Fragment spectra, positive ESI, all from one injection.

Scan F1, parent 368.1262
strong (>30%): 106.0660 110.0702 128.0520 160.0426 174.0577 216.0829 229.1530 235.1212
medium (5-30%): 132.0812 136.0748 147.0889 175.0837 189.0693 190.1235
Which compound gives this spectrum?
C16H22N3O5S+; most likely C16H21N3O5S as [M+H]+. No structure assigned. Confidence 0.85. Retention time: 0.7 min.
Ranked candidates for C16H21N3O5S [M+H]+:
CC1(C)SC(C(NC(=O)C(N)c2ccccc2)C(=O)O)NC1C(=O)O (53%)
something else (47%)
Peaks:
106.0660 C7H8N+
110.0702 C5H8N3+
128.0520 C6H10NS+
132.0812 C9H10N+
136.0748 C8H10NO+
160.0426 C6H10NO2S+
174.0577 C7H12NO2S+ loss of C9H10N2O3
190.1235 C12H16NO+ loss of C4H6N2O4S
216.0829 C13H14NS+ loss of C3H8N2O5
235.1212 C13H17NO3+•

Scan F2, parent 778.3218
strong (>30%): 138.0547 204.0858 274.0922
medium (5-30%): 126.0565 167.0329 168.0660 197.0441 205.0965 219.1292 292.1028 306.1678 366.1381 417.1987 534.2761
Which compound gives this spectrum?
No confident formula. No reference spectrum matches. Retention time: 1.6 min.

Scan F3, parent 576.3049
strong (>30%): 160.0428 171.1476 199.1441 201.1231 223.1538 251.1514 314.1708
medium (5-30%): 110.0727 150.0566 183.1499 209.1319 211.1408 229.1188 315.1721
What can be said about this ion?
No confident formula. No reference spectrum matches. Retention time: 2.0 min.

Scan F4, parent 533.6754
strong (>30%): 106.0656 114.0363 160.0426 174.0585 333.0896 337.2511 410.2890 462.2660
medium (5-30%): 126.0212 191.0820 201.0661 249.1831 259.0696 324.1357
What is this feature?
Fragments with one fitting formula: 106.0656 C7H8N+. No confident formula. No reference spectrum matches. Retention time: 2.3 min.

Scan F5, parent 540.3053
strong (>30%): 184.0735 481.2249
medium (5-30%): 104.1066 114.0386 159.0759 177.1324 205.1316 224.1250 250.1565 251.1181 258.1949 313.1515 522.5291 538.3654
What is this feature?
Composition C26H48NNaO7P+; not identified further. A better scan would help confirm this. Confidence 0.96. Retention time: 3.2 min.
Peaks:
104.1066 C5H14NO+
224.1250 C10H19NNaO3+

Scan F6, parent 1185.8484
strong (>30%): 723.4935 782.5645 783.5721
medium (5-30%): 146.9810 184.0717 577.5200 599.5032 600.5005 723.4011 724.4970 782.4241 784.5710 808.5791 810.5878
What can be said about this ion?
Ion formula probably C62H110N11O11+. The selected precursor is its M+1 isotope peak. Confidence 0.71. Retention time: 4.9 min.

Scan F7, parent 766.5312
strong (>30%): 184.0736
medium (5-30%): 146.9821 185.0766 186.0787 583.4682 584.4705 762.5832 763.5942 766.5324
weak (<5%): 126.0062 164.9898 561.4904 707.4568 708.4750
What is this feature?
C43H77NO8P+; most likely C43H76NO8P as [M+H]+. No structure assigned. Confidence 0.75. Retention time: 5.2 min.
Peaks:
184.0736 C5H15NO4P+
766.5324 C43H77NO8P+ precursor

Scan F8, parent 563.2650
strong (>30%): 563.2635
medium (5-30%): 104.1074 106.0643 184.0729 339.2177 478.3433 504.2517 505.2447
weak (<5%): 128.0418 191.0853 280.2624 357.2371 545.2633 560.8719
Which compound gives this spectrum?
Fragments with one fitting formula: 106.0643 C7H8N+, 104.1074 C5H14NO+. No confident formula. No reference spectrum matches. Retention time: 5.5 min.

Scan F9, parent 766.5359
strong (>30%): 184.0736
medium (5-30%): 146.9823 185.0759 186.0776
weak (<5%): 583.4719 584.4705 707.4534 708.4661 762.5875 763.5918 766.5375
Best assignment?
C43H77NO8P+; most likely C43H76NO8P as [M+H]+. No structure assigned. Confidence 0.77. Retention time: 5.8 min.
Peaks:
184.0736 C5H15NO4P+
766.5375 C43H77NO8P+ precursor

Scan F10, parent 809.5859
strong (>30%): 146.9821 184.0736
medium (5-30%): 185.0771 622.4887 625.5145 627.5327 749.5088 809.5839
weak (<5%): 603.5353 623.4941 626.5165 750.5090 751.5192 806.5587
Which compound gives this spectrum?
Ion formula probably C44H84NNaO8P+. The selected precursor is its M+1 isotope peak. Confidence 0.83. Retention time: 6.1 min.

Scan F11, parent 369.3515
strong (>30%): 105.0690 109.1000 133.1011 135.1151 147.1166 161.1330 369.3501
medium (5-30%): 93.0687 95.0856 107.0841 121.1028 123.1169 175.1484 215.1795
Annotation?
Tentatively 5beta-cholestane-3alpha,7alpha-diol, CC(C)CCCC(C)C1CCC2C3C(O)CC4CC(O)CCC4(C)C3CCC12C or a related isomer (C27H48O2, [M+H-2H2O]+). Confidence 0.51. Retention time: 6.8 min.
Ranked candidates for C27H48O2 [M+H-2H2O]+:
5-beta-cholestan-3-beta,6-beta-diol, CC(C)CCCC(C)C1CCC2C3CC(O)C4CC(O)CCC4(C)C3CCC12C (13%)
CC(C)CCCC(C)C1CCC2C3CCC4CC(O)CC(O)C4(C)C3CCC12C (6%)
5beta-cholestane-3alpha,7alpha-diol, CC(C)CCCC(C)C1CCC2C3C(O)CC4CC(O)CCC4(C)C3CCC12C (5%)
5alpha-Hydroxycholesterol, CC(C)CCCC(C)C1CCC2C3CCC4(O)CC(O)CCC4(C)C3CCC12C (5%)
something else (71%)
Peaks:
93.0687 C7H9+
95.0856 C7H11+
105.0690 C8H9+
107.0841 C8H11+
109.1000 C8H13+
123.1169 C9H15+
133.1011 C10H13+
147.1166 C11H15+
161.1330 C12H17+
175.1484 C13H19+ loss of C14H26
215.1795 C16H23+ loss of C11H22
369.3501 C27H45+ precursor

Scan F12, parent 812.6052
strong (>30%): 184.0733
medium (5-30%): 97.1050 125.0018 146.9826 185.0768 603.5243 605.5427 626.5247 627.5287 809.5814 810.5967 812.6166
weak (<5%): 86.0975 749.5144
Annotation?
Tentatively the lipid PC 38:4 (C46H84NO8P, [M+H]+). The selected precursor is its M+2 isotope peak. Confidence 0.61. Retention time: 7.5 min.

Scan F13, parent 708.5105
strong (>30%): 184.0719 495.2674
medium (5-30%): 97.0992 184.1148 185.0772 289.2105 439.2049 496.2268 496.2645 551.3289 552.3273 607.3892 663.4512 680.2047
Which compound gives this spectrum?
Ion formula probably C37H75NO9P+. A better scan would help confirm this. Confidence 0.56. Retention time: 7.5 min.
Peaks:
184.0719 C5H15NO4P+
439.2049 C19H36O9P+
495.2674 C23H44O9P+
496.2645 C22H43NO9P+
551.3289 C27H52O9P+ loss of C10H23N
552.3273 C26H51NO9P+ loss of C11H24

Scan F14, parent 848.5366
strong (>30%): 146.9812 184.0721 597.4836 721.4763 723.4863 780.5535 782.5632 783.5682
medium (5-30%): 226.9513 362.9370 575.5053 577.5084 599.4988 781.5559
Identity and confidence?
Ion formula probably C45H80NNaO10P+. This ion alone may not settle the call. Confidence 0.59. Retention time: 8.0 min.
Peaks:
146.9812 C2H5NaO4P+

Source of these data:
Source: Mus musculus
Mass spectrometer: impact
Study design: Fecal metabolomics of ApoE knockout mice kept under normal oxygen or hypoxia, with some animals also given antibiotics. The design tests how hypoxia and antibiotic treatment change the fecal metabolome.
Genotype: ApoE knockout
Material: feces
Dataset: ApoE-Knockout Mice Hypoxia Antibiotics
Tags: Fecal, Mouse, Hypoxia
